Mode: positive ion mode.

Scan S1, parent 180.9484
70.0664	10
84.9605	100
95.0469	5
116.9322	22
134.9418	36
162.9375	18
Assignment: Likely inorganic or metal-containing ion. Estimated probability 0.80. It comes off at 4 s.

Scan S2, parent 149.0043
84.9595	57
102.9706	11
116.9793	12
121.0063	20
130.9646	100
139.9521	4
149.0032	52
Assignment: Likely inorganic or metal-containing ion. This scan alone may not settle the call. Estimated probability 0.73. It comes off at 5 s.

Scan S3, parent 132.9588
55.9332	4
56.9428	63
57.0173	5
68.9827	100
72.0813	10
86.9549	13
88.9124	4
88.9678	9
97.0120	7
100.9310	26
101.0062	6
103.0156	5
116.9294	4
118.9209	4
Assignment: Likely inorganic or metal-containing ion. Estimated probability 0.80. It comes off at 6 s.

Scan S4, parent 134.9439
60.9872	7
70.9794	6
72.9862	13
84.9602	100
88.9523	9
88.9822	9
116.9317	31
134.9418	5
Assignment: Likely inorganic or metal-containing ion. Estimated probability 0.80. It comes off at 6 s.

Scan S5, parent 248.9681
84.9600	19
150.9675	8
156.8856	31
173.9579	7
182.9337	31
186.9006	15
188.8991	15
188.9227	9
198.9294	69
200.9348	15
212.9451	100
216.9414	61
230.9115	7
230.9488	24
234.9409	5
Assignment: Likely inorganic or metal-containing ion. This scan alone may not settle the call. Estimated probability 0.78. It comes off at 6 s.

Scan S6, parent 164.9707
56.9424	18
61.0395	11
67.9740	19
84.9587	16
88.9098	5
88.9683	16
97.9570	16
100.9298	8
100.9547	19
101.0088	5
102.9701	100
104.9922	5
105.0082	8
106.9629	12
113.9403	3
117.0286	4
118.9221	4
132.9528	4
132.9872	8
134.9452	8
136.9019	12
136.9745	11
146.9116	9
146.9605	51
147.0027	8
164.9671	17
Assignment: Tentative composition C3H2ClN2O4+. Estimated probability 0.53. It comes off at 7 s.
Annotated peaks: m/z 146.9605 C3ClN2O3+ (H2O lost); m/z 136.9745 C2H2ClN2O3+ (CO lost); m/z 102.9701 C2ClN2O+ (CH2O3 lost)

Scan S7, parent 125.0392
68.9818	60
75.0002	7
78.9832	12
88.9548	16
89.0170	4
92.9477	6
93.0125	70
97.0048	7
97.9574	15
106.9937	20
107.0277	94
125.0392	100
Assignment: Probably not a sample metabolite as such: aluminium adduct ion, AlC2H10O4+. Estimated probability 0.56. It comes off at 7 s.

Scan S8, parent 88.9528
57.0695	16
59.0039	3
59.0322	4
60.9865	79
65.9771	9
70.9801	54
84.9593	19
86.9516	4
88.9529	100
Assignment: Likely inorganic or metal-containing ion. Estimated probability 0.80. It comes off at 8 s.

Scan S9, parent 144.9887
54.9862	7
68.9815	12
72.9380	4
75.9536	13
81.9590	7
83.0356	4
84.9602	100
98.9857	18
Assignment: Likely inorganic or metal-containing ion. Estimated probability 0.80. It comes off at 9 s.

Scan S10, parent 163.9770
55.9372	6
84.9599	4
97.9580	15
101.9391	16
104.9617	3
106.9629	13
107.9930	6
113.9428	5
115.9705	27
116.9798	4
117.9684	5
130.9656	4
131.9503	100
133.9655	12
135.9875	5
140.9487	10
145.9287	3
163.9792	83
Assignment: Likely inorganic or metal-containing ion. Estimated probability 0.80. It comes off at 10 s.

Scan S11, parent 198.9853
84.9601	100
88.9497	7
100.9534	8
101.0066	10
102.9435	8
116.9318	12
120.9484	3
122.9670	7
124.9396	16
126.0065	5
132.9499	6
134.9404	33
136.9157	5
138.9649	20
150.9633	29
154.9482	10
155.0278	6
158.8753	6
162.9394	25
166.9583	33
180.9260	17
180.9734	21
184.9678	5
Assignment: Likely inorganic or metal-containing ion. Estimated probability 0.80. It comes off at 11 s.

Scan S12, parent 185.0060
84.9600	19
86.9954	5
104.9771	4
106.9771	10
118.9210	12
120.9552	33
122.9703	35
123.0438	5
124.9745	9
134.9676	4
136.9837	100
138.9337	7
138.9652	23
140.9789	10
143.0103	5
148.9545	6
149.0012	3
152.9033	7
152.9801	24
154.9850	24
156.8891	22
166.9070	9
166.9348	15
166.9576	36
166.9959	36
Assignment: Likely inorganic or metal-containing ion. Estimated probability 0.80. It comes off at 11 s.

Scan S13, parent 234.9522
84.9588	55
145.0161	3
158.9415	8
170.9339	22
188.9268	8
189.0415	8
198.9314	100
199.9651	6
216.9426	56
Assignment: Likely inorganic or metal-containing ion. Estimated probability 0.80. It comes off at 13 s.

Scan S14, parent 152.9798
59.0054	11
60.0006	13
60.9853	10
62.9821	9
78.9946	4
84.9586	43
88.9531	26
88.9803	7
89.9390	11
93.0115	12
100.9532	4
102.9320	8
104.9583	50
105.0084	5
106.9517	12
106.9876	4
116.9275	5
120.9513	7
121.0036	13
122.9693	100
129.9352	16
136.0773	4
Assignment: Likely inorganic or metal-containing ion. Estimated probability 0.80. It comes off at 14 s.

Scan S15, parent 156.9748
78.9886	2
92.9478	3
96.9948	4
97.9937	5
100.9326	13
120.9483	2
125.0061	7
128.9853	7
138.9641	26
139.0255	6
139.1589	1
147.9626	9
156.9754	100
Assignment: Likely inorganic or metal-containing ion. This scan alone may not settle the call. Estimated probability 0.78. It comes off at 17 s.

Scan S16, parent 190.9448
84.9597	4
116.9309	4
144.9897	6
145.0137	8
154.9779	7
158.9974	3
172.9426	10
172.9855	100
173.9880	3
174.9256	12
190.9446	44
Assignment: Likely inorganic or metal-containing ion. Estimated probability 0.80. It comes off at 18 s.

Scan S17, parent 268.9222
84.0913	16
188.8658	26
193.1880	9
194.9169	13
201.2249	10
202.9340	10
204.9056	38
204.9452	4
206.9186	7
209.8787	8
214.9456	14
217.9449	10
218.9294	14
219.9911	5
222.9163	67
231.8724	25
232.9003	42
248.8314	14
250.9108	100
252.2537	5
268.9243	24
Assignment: Likely inorganic or metal-containing ion. Estimated probability 0.65. It comes off at 19 s.

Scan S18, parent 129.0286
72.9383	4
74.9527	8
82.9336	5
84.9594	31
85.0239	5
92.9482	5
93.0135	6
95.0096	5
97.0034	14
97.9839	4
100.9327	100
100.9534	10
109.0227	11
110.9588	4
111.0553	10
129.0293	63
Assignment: Likely inorganic or metal-containing ion. Estimated probability 0.80. It comes off at 23 s.

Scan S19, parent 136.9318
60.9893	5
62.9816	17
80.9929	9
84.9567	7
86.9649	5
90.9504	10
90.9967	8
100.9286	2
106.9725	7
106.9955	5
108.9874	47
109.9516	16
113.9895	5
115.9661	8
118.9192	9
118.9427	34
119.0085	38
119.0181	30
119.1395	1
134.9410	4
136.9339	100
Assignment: Likely inorganic or metal-containing ion. This scan alone may not settle the call. Estimated probability 0.78. It comes off at 33 s.

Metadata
Sample origin: Mus musculus
MS platform: 6545 Q-TOF LC/MS
Extract: chloroform-methanol-water (1:3:1)
Material: bronchoalveolar lavage fluid
Latitude and longitude as deposited: 40.00 N, 83.02 W
Health: ARDS model
Treatment: sham (no EV treatment)
Title: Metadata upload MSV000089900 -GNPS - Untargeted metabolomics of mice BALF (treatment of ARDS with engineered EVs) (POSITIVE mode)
Tags: BALF, Mouse, ARDS, Extracellular vesicles
